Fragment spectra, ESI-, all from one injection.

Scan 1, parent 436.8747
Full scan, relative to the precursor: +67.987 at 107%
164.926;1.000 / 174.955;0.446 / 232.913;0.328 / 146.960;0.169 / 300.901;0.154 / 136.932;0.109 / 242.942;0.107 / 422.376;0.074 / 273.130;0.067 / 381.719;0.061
Likely inorganic or metal-containing ion. Confidence 0.80. RT = 14.4 min Collision energy 35.

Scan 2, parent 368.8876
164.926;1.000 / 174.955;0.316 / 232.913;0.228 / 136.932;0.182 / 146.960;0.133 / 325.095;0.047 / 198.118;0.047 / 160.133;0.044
Likely inorganic or metal-containing ion. Confidence 0.80. The spectrum may be mixed. RT = 14.4 min Collision energy 35.

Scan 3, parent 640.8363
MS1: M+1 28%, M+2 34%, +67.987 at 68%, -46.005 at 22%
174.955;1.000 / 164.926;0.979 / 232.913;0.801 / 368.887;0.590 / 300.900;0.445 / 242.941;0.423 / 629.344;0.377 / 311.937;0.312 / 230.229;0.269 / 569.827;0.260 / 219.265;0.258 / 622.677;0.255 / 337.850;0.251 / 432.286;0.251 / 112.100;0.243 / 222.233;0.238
Likely inorganic or metal-containing ion. Confidence 0.80. RT = 14.4 min Collision energy 35.

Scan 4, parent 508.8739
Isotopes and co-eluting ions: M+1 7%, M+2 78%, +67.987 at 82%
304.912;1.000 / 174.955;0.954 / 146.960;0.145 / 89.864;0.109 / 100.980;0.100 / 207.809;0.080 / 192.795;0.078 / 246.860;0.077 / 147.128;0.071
Likely inorganic or metal-containing ion. Confidence 0.80. RT = 14.4 min Collision energy 35.

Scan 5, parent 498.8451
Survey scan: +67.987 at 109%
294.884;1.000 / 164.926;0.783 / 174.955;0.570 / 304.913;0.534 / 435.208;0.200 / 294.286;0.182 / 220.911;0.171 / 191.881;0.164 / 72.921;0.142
Likely inorganic or metal-containing ion. Confidence 0.80. RT = 14.4 min Collision energy 35.

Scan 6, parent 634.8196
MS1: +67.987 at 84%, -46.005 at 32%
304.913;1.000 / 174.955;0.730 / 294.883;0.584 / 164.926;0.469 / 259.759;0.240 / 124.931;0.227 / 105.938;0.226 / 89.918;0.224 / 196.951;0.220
Likely inorganic or metal-containing ion. Confidence 0.80. RT = 14.4 min Collision energy 35.

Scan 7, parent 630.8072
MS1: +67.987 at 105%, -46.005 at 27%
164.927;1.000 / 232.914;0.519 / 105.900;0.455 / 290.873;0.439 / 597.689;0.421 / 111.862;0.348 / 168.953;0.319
Likely inorganic or metal-containing ion. Confidence 0.65. RT = 14.4 min Collision energy 35.

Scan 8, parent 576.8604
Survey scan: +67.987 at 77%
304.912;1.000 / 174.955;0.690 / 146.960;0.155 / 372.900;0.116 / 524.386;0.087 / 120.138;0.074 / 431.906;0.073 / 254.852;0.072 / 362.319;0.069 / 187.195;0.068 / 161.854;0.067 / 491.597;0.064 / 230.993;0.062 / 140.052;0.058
Likely inorganic or metal-containing ion. Confidence 0.80. RT = 14.4 min Collision energy 35.

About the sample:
Organism: Homo sapiens
Instrument: Obitrap ID-X Tribrid
Clinical group: deceased body donor
Time: 2-10 days (fresh, pre-placement)
Method: HILIC, negative ESI, metabolomics
Material: tibial bone
Decomposition stage: Fresh
Project: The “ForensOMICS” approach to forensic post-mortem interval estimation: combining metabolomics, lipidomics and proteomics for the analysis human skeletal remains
